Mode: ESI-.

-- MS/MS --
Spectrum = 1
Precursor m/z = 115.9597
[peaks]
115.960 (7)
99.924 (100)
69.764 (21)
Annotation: Likely inorganic or metal-containing ion. A better scan would help confirm this. Confidence 0.78. The spectrum may be mixed. Elutes at 16.6 min. Energy setting: 21.5.

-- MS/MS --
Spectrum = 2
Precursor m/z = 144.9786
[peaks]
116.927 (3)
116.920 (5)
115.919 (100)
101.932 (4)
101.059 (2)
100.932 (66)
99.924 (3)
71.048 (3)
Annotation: Likely inorganic or metal-containing ion. Confidence 0.80. The spectrum may be mixed. Elutes at 17.3 min. Energy setting: 21.5.

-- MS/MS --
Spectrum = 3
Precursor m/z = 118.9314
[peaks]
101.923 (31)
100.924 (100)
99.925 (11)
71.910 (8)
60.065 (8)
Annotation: Likely inorganic or metal-containing ion. Confidence 0.80. The spectrum may be mixed. Elutes at 16.6 min. Energy setting: 21.5.

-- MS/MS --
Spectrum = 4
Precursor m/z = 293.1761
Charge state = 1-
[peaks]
293.177 (67) "C17H25O4- (precursor)"
260.876 (13)
236.105 (100) "C13H16O4-•"
221.154 (49) "C14H21O2-"
80.971 (10)
71.054 (33)
71.050 (21) "C4H7O-"
71.049 (13)
Annotation: Likely formula C17H26O4 ([M-H]-, ion C17H25O4-). Confidence 0.71. Elutes at 15.4 min. Energy setting: 21.5.

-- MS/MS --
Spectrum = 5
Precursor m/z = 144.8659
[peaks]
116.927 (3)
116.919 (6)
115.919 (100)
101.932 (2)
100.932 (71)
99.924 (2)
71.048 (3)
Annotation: Likely inorganic or metal-containing ion. Confidence 0.80. The spectrum may be mixed. Elutes at 17.2 min. Energy setting: 21.5.

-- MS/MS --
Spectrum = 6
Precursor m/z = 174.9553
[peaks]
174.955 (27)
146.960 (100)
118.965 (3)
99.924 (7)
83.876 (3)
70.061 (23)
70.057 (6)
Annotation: Likely inorganic or metal-containing ion. A better scan would help confirm this. Confidence 0.78. Elutes at 18.2 min. Energy setting: 21.5.

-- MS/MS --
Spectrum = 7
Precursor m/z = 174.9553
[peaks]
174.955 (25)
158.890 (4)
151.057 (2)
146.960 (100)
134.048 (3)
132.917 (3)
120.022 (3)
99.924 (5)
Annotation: Likely inorganic or metal-containing ion. A better scan would help confirm this. Confidence 0.78. Elutes at 16.6 min. Energy setting: 21.5.

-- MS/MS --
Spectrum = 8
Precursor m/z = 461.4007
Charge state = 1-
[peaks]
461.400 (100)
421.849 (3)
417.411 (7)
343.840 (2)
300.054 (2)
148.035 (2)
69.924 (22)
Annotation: Ion formula probably C30H53O3-. A better scan would help confirm this. Elutes at 17.2 min. Energy setting: 21.5.

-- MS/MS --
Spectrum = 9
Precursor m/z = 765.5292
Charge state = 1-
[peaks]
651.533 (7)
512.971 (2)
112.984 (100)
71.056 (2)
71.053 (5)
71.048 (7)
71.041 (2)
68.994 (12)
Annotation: Ion formula probably C45H72F3O6-. Another ion of the same compound would help confirm this. Elutes at 17.6 min. Energy setting: 21.5.

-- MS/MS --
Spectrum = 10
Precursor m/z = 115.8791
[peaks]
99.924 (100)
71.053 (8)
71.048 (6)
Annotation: Likely inorganic or metal-containing ion. A better scan would help confirm this. Confidence 0.78. The spectrum may be mixed. Elutes at 15.5 min. Energy setting: 21.5.

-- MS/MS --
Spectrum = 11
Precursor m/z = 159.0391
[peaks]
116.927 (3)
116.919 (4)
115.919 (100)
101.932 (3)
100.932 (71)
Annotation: Likely inorganic or metal-containing ion. Confidence 0.80. The spectrum may be mixed. Elutes at 16.2 min. Energy setting: 21.5.

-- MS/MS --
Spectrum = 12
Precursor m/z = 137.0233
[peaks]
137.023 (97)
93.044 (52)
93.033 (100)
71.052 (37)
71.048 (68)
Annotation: Likely inorganic or metal-containing ion. A better scan would help confirm this. Confidence 0.78. The spectrum may be mixed. Elutes at 18.7 min. Energy setting: 21.5.

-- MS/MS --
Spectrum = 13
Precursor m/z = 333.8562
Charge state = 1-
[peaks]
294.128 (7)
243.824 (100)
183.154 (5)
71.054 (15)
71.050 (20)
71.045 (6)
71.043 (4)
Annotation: Likely inorganic or metal-containing ion. A better scan would help confirm this. Confidence 0.78. Elutes at 16.6 min. Energy setting: 21.5.

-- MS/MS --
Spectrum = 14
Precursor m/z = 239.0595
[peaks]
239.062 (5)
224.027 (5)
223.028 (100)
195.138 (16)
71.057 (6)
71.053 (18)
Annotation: Ranked ion formulas (unconfirmed): C8H15O6S-, score 0.35. Elutes at 15.1 min. Energy setting: 21.5.

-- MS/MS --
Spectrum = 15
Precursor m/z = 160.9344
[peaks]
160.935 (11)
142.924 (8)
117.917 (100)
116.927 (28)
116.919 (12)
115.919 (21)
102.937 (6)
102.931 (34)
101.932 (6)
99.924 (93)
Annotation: Likely inorganic or metal-containing ion. Confidence 0.80. The spectrum may be mixed. Elutes at 14.9 min. Energy setting: 21.5.

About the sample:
Sample origin: Solanum lycopersicum
Mass spectrometer: Thermo Q Exactive Plus Orbitrap
Study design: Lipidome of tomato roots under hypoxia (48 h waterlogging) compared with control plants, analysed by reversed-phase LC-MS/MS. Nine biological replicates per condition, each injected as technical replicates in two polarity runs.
Material: roots
Strain: Moneymaker
Treatment: control (no waterlogging)
Method: C30 reversed phase, negative mode
Extract: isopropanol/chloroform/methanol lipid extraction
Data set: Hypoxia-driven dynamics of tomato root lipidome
